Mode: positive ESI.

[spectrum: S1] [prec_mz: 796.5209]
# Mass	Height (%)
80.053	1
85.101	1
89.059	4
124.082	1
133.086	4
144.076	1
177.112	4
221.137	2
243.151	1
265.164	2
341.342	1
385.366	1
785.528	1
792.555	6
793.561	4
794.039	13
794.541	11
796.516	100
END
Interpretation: Fragments with one fitting formula: 133.086 C6H13O3+, 85.101 C6H13+. Commonly read as 133.086 (polyethylene glycol unit), though other structures fit. Formula: undetermined. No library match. tR 7.8 min.

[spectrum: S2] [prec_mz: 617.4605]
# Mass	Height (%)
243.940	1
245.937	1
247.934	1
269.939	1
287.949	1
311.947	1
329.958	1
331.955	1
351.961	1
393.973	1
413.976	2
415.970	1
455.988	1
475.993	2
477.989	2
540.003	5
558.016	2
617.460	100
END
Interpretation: Best ion formula, uncertain: C32H66NaO9+. Another ion of the same compound would help confirm this. tR 7.7 min.

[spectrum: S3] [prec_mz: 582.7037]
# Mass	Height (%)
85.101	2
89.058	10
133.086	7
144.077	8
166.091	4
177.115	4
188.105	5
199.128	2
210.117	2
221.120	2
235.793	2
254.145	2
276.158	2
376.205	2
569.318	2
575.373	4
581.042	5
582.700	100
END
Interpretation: Fragments with one fitting formula: 144.077 C5H10N3O2+, 133.086 C6H13O3+, 85.101 C6H13+. Commonly read as 133.086 (polyethylene glycol unit), though other structures fit. Formula: undetermined. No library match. tR 7.8 min.

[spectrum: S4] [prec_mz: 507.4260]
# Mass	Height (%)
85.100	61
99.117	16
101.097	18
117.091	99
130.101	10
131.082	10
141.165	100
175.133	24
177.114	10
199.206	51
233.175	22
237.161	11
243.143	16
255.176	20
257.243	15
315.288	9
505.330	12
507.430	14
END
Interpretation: C28H59O7+; most likely C28H58O7 as [M+H]+. No structure assigned. tR 7.6 min.
Candidates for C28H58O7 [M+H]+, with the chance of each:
  CCCCCCCCCCOCC(C)OCC(C)OCC(C)OCC(C)OCC(C)OCC(C)O (in silico) (0.13)
  none of these (0.87)
Peaks:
  85.100 C6H13+
  99.117 C7H15+
  101.097 C6H13O+
  117.091 C6H13O2+
  141.165 C10H21+
  175.133 C9H19O3+
  199.206 C13H27O+
  233.175 C12H25O4+
  315.288 C19H39O3+
  507.430 C28H59O7+ precursor

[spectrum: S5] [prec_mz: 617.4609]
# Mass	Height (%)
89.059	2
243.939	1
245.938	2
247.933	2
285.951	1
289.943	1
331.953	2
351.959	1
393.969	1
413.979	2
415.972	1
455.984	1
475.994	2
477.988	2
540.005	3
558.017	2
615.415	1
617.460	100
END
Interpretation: Best ion formula, uncertain: C32H66NaO9+. Another ion of the same compound would help confirm this. tR 7.7 min.

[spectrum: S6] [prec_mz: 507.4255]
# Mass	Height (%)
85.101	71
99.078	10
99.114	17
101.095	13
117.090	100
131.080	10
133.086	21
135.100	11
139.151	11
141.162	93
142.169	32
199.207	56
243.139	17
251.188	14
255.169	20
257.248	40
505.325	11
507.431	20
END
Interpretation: Best ion formula, uncertain: C28H59O7+. tR 7.6 min.

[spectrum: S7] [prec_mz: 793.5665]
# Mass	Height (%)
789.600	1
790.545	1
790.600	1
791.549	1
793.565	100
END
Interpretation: Best ion formula, uncertain: C40H82NaO13+. Another ion of the same compound would help confirm this. tR 7.6 min.

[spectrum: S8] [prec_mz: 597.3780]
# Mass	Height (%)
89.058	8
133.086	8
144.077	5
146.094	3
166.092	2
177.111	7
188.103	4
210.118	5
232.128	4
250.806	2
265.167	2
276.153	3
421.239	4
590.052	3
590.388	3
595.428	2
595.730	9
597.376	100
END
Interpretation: Fragments with one fitting formula: 144.077 C5H10N3O2+, 133.086 C6H13O3+. Commonly read as 133.086 (polyethylene glycol unit), though other structures fit. Formula: undetermined. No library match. tR 7.8 min.

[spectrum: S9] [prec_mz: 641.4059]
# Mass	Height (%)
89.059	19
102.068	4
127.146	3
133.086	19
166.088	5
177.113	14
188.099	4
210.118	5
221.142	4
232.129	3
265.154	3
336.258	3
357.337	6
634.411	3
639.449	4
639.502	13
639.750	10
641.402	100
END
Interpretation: Best ion formula, uncertain: C36H58NaO8+. A better scan would help confirm this. tR 7.7 min.

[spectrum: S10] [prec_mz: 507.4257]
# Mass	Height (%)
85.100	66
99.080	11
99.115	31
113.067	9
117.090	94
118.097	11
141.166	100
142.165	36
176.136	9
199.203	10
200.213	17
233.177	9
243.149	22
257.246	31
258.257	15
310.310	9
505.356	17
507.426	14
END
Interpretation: Best ion formula, uncertain: C28H59O7+. A better scan would help confirm this. tR 7.7 min.

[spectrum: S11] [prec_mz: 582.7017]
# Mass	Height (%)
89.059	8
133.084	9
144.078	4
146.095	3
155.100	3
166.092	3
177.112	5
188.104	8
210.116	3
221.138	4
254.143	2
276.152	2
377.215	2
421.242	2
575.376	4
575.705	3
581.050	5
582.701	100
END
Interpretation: Formula: undetermined. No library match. tR 7.8 min.

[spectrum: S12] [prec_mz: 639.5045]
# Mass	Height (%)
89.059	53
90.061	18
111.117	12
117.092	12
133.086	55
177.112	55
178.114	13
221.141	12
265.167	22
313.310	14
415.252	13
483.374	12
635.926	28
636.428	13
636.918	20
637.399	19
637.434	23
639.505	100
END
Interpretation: Best ion formula, uncertain: C34H71O10+. tR 7.7 min.

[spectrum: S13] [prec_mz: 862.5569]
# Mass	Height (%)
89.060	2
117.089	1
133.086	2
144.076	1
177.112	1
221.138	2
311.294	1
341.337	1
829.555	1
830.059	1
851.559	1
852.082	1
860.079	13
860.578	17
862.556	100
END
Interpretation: Fragments with one fitting formula: 133.086 C6H13O3+, 89.060 C4H9O2+. Formula: undetermined. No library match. tR 7.8 min.

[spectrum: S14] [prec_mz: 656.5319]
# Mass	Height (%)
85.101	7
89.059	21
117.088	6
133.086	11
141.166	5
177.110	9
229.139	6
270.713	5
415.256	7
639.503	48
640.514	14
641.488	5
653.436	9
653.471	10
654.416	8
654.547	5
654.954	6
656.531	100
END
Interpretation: Best ion formula, uncertain: C34H74NO10+. tR 7.7 min.

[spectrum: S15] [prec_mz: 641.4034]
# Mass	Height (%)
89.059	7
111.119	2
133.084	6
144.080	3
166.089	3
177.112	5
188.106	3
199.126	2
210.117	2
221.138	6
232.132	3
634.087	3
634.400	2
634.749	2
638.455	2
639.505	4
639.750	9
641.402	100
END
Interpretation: Best ion formula, uncertain: C36H58NaO8+. A better scan would help confirm this. tR 7.7 min.

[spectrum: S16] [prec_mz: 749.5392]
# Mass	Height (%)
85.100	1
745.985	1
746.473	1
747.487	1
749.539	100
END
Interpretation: Best ion formula, uncertain: C38H78NaO12+. Another ion of the same compound would help confirm this. tR 7.6 min.

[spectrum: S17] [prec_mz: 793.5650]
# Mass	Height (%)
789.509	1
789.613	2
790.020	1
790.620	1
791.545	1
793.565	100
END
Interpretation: Best ion formula, uncertain: C40H82NaO13+. Another ion of the same compound would help confirm this. tR 7.6 min.

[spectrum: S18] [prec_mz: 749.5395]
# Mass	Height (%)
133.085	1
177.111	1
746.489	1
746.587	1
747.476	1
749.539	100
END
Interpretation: Best ion formula, uncertain: C38H78NaO12+. Another ion of the same compound would help confirm this. tR 7.6 min.

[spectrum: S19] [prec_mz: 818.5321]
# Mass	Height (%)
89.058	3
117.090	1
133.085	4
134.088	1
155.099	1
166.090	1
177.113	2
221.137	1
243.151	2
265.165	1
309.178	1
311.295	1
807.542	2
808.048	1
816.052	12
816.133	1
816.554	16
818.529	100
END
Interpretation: Best ion formula, uncertain: C46H77NO9P+. A better scan would help confirm this. tR 7.8 min.

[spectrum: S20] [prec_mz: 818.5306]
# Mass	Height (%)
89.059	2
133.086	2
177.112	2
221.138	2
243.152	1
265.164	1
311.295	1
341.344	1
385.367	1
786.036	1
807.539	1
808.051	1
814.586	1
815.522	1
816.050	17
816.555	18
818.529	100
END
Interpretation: Best ion formula, uncertain: C46H77NO9P+. A better scan would help confirm this. tR 7.8 min.

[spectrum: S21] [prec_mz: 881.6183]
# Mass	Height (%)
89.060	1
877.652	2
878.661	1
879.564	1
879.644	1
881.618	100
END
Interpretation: Best ion formula, uncertain: C44H90NaO15+. Another ion of the same compound would help confirm this. tR 7.6 min.

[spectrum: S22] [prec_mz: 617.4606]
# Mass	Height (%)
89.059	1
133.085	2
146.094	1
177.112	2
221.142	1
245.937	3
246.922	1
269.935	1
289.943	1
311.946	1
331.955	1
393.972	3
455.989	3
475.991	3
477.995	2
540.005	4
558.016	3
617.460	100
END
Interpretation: Composition C32H66NaO9+; not identified further. Another ion of the same compound would help confirm this. tR 7.7 min.

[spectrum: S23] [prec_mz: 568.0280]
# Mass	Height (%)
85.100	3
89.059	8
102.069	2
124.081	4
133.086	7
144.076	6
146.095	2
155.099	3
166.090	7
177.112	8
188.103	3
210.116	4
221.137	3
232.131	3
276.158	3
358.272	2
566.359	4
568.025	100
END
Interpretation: Fragments with one fitting formula: 144.076 C5H10N3O2+, 133.086 C6H13O3+. Commonly read as 133.086 (polyethylene glycol unit), though other structures fit. Formula: undetermined. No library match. tR 7.8 min.

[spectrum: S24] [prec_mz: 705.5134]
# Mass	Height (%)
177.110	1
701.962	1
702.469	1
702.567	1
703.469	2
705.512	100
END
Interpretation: Best ion formula, uncertain: C36H74NaO11+. Another ion of the same compound would help confirm this. tR 7.6 min.

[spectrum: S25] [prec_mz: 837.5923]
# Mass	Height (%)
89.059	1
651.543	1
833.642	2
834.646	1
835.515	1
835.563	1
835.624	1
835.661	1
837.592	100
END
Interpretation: Best ion formula, uncertain: C42H86NaO14+. Another ion of the same compound would help confirm this. tR 7.6 min.
